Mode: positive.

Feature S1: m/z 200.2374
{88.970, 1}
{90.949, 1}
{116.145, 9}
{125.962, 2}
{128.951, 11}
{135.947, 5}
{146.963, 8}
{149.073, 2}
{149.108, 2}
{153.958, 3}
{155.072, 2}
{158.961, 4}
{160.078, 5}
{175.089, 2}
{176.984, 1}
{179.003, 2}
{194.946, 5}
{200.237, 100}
Ion formula probably C13H30N+. Retention 128 s.

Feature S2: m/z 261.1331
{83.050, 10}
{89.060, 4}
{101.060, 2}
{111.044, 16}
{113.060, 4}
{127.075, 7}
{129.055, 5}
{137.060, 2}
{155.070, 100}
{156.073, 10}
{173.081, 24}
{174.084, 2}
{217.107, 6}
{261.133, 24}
Probably not a sample metabolite as such: magnesium adduct ion, MgC12H19N3O2+. Confidence 0.65. Retention 129 s.

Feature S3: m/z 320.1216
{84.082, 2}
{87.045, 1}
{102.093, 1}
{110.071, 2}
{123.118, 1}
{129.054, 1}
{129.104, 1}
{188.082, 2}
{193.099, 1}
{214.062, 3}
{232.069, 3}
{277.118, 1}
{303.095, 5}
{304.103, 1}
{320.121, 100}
Neutral losses: NH3 to 303.095. Peaks explained: 303.095 C13H16N2NaO5+, 232.069 C9H11N3NaO3+, 214.062 C11H8N3O2+. Ion C13H19N3NaO5+, likely [M+Na]+ of C13H19N3O5; structure open. Confidence 0.87. Retention 131 s.

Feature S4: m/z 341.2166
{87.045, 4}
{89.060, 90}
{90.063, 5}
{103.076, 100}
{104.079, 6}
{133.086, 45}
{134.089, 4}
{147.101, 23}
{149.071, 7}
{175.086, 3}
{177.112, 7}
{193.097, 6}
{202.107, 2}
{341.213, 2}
Assigned ions: 177.112 C8H17O4+, 147.101 C7H15O3+, 103.076 C5H11O2+, 89.060 C4H9O2+, 87.045 C4H7O2+. [M+H]+ of C15H32O8; a weak lead is COCCOCCOCCOCCOCCOCCOCCO or something close to it. Class: Organooxygen compounds. Confidence 0.52. Retention 132 s.
Possible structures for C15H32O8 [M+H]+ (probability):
COCCOCCOCCOCCOCCOCCOCCO 0.41
something else 0.59

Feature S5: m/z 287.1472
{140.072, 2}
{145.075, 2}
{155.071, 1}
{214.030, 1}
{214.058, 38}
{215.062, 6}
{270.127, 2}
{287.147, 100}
Ion formula probably C13H20N4NaO2+. Another ion of the same compound would help confirm this. Confidence 0.75. Retention 132 s.

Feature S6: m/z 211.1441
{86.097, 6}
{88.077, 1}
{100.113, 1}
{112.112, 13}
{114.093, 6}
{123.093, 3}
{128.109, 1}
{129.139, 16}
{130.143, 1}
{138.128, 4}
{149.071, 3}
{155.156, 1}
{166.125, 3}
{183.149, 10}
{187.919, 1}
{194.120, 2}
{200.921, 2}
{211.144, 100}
Neutral losses: CO to 183.149. Fragment formulas: 183.149 C10H19N2O+, 129.139 C7H17N2+, 112.112 C7H14N+, 86.097 C5H12N+. Ion C11H19N2O2+, likely [M+H]+ of C11H18N2O2; structure open. Confidence 0.72. Retention 132 s.
Possible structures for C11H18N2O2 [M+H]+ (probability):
Cyclo(proline-leucine), CC(C)CC1NC(=O)C2CCCN2C1=O 0.14
something else 0.86

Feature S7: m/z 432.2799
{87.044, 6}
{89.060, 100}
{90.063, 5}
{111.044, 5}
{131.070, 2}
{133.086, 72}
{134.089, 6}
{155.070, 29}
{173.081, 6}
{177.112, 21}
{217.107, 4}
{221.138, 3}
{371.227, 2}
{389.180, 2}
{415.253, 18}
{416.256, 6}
Neutral losses: NH3 to 415.253. Fragments: 415.253 C18H39O10+, 177.112 C8H17O4+, 89.060 C4H9O2+. [M+NH4]+ of C18H38O10, probably Nonaethylene glycol, OCCOCCOCCOCCOCCOCCOCCOCCOCCO. Class: Organooxygen compounds. Confidence 0.86. Retention 133 s.
Possible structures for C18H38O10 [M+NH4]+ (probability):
Nonaethylene glycol, OCCOCCOCCOCCOCCOCCOCCOCCOCCO 0.86
something else 0.14

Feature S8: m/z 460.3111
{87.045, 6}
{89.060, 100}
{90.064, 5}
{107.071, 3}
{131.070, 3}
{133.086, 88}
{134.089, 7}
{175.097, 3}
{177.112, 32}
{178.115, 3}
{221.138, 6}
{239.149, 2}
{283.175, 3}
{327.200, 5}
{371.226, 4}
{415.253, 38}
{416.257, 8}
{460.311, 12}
Neutral losses: C2H7N to 415.253. Assigned ions: 415.253 C18H39O10+, 221.138 C10H21O5+, 177.112 C8H17O4+, 89.060 C4H9O2+, 87.045 C4H7O2+. [M+NH4]+ of C20H42O10; best candidate, uncertain: PEG-10EO, CCOCCOCCOCCOCCOCCOCCOCCOCCOCCO. Class: Organooxygen compounds. Confidence 0.55. Retention 133 s.
Possible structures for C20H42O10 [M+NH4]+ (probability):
PEG-10EO, CCOCCOCCOCCOCCOCCOCCOCCOCCOCCO 0.55
something else 0.45

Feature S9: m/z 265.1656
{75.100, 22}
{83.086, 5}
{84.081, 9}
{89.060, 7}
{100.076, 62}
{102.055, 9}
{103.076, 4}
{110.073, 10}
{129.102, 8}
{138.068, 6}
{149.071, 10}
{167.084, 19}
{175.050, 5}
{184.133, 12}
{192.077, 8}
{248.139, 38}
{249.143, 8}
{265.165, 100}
Neutral losses: NH3 to 248.139. Fragments: 248.139 C13H18N3O2+, 184.133 C10H18NO2+, 100.076 C5H10NO+. Ion C13H21N4O2+, likely [M+H]+ of C13H20N4O2; structure open. Class: Benzene and substituted derivatives. Confidence 0.71. Retention 134 s.

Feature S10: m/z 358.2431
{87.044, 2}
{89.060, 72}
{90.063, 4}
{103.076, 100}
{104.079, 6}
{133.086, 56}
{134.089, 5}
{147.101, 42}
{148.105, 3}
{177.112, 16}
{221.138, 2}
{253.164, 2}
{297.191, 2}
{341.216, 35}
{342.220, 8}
Neutral losses: NH3 to 341.216. Peaks explained: 147.101 C7H15O3+, 103.076 C5H11O2+, 89.060 C4H9O2+. [M+NH4]+ of C15H32O8, probably COCCOCCOCCOCCOCCOCCOCCO. Class: Organooxygen compounds. Confidence 0.76. Retention 134 s.
Possible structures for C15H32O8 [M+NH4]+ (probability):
COCCOCCOCCOCCOCCOCCOCCO 0.76
something else 0.24

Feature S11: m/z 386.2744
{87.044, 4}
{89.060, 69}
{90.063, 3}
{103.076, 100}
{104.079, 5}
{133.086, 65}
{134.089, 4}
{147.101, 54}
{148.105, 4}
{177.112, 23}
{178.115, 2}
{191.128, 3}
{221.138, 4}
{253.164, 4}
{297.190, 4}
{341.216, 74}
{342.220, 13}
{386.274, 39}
Neutral losses: C2H7N to 341.216. Fragment formulas: 341.216 C15H33O8+, 177.112 C8H17O4+, 147.101 C7H15O3+, 103.076 C5H11O2+, 89.060 C4H9O2+, 87.044 C4H7O2+. Ion formula probably C17H40NO8+. Confidence 0.59. Retention 134 s.

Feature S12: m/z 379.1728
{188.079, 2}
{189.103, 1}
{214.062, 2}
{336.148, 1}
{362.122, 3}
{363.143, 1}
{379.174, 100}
The ion is C15H32KO8+. Another ion of the same compound would help confirm this. Retention 134 s.

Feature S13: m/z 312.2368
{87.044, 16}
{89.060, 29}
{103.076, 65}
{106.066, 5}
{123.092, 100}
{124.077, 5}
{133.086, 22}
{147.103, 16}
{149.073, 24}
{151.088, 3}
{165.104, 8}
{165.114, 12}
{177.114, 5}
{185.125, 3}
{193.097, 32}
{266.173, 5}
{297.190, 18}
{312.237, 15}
Low-mass fragments fit 103.076 C5H11O2+, 89.060 C4H9O2+, 87.044 C4H7O2+. Formula: undetermined. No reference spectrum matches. Retention 137 s.

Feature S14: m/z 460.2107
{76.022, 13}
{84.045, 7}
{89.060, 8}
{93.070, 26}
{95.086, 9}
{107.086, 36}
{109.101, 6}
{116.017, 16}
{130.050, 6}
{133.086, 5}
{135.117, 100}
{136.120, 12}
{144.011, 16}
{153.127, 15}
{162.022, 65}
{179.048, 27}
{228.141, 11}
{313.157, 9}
Fragment formulas: 135.117 C10H15+, 116.017 C4H6NOS+, 107.086 C8H11+, 93.070 C7H9+. Ion C20H34N3O7S+, likely [M+H]+ of C20H33N3O7S; structure open. Class: Carboxylic acids and derivatives. Confidence 0.75. Retention 138 s.

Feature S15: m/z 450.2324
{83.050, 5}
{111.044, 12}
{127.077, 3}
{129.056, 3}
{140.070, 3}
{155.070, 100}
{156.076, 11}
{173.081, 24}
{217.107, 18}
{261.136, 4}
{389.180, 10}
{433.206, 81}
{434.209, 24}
Neutral losses: NH3 to 433.206. Assigned ions: 433.206 C20H33O10+, 389.180 C18H29O9+, 217.107 C10H17O5+, 111.044 C6H7O2+, 83.050 C5H7O+. [M+NH4]+ of C20H32O10, probably 1,4,7,14,17,20-hexaoxacyclohexacosane-8,13,21,26-tetrone, O=C1CCCCC(=O)OCCOCCOC(=O)CCCCC(=O)OCCOCCO1. Class: Carboxylic acids and derivatives. Confidence 0.74. Retention 138 s.
Possible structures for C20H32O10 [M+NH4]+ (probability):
1,4,7,14,17,20-hexaoxacyclohexacosane-8,13,21,26-tetrone, O=C1CCCCC(=O)OCCOCCOC(=O)CCCCC(=O)OCCOCCO1 0.74
something else 0.26

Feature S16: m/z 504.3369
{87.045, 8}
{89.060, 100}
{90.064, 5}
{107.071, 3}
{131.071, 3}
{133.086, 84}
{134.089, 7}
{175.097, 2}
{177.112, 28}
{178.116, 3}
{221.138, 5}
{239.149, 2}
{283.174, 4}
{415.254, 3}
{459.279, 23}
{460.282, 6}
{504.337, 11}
Neutral losses: C2H7N to 459.279. Fragments: 459.279 C20H43O11+, 221.138 C10H21O5+, 177.112 C8H17O4+, 89.060 C4H9O2+, 87.045 C4H7O2+. [M+NH4]+ of C22H46O11; best candidate, uncertain: CCOCCOCCOCCOCCOCCOCCOCCOCCOCCOCCO. Class: Organooxygen compounds. Confidence 0.64. Retention 141 s.
Possible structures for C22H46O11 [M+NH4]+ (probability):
CCOCCOCCOCCOCCOCCOCCOCCOCCOCCOCCO 0.64
OCCOCCOCCOCCOCCCCOCCOCCOCCOCCOCCO 0.03
something else 0.33

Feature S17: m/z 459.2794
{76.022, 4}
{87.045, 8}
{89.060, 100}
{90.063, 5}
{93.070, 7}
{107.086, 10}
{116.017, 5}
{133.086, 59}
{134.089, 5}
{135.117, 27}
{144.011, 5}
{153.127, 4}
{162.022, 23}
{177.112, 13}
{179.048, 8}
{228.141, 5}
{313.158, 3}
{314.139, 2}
Peaks explained: 177.112 C8H17O4+, 135.117 C10H15+, 107.086 C8H11+, 89.060 C4H9O2+. [M+H]+ of C20H42O11; best candidate, uncertain: decaethylene glycol, OCCOCCOCCOCCOCCOCCOCCOCCOCCOCCO. Class: Organooxygen compounds. Confidence 0.69. Retention 142 s.
Possible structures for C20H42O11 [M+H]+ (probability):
decaethylene glycol, OCCOCCOCCOCCOCCOCCOCCOCCOCCOCCO 0.69
something else 0.31

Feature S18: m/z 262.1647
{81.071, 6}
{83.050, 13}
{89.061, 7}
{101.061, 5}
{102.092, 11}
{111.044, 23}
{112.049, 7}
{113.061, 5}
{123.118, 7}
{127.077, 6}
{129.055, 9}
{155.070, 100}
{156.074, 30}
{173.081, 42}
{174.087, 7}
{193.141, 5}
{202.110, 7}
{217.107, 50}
Neutral losses: C2H7N to 217.107. Ion C12H24NO5+, likely [M+H]+ of C12H23NO5; structure open. This scan alone may not settle the call. Confidence 0.81. Retention 142 s.

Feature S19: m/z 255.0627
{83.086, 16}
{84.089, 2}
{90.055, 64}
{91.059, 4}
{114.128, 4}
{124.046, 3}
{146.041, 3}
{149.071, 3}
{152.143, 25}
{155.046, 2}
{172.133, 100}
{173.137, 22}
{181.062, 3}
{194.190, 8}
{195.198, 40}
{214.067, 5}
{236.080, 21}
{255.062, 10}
The ion is C10H16KO5+. Another ion of the same compound would help confirm this. Much of the strong signal is not assigned to this ion. Retention 142 s.

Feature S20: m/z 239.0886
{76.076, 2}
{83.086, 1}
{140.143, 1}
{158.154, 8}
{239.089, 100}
The ion is C10H16NaO5+. Another ion of the same compound would help confirm this. Retention 142 s.

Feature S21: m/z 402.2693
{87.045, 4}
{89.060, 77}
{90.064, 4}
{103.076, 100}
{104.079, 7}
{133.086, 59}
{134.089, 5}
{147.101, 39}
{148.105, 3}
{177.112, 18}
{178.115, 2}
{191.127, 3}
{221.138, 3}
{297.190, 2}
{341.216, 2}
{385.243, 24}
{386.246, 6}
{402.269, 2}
Neutral losses: NH3 to 385.243. Main product ions: 385.243 C17H37O9+, 147.101 C7H15O3+, 103.076 C5H11O2+, 89.060 C4H9O2+. [M+NH4]+ of C17H36O9, probably COCCOCCOCCOCCOCCOCCOCCOCCO. Class: Organooxygen compounds. Confidence 0.77. Retention 143 s.
Possible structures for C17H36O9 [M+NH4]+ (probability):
COCCOCCOCCOCCOCCOCCOCCOCCO 0.77
something else 0.23

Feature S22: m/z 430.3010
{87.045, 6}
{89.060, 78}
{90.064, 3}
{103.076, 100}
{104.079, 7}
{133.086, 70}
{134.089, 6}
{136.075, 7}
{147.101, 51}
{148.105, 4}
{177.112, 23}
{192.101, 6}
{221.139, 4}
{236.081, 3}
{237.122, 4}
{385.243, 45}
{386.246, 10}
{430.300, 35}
Low-mass fragments fit 103.076 C5H11O2+, 89.060 C4H9O2+, 87.045 C4H7O2+. Formula: undetermined. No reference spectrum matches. Retention 144 s.

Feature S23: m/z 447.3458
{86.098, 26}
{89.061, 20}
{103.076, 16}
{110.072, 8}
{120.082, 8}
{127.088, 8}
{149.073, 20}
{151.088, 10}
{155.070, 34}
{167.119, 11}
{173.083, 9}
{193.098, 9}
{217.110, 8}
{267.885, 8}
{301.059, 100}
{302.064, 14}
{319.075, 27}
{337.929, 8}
Low-mass fragments fit 120.082 C8H10N+, 103.076 C5H11O2+. Formula: undetermined. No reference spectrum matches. Retention 144 s.

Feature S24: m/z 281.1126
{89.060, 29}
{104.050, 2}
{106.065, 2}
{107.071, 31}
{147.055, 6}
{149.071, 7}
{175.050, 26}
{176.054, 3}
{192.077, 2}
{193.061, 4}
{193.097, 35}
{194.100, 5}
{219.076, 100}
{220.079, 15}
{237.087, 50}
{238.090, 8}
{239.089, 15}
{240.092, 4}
Ion formula probably C13H17N2O5+. Another ion of the same compound would help confirm this. Confidence 0.57. Retention 145 s.

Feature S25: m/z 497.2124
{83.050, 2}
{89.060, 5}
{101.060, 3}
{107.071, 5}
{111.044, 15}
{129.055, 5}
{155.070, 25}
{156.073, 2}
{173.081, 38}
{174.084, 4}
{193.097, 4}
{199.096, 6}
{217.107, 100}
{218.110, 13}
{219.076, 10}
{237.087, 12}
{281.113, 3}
Probably not a sample metabolite as such: magnesium adduct ion, MgC17H37N4O9S+. Confidence 0.82. Retention 145 s.

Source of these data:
Organism or sample type: Homo sapiens
Mass spectrometer: Q Exactive
Preparation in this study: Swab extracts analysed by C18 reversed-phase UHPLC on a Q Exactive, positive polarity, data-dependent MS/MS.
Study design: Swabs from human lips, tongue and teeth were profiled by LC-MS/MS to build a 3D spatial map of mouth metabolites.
Method: C18 RP-UHPLC, Q Exactive, positive mode
Material: mouth swab
Title: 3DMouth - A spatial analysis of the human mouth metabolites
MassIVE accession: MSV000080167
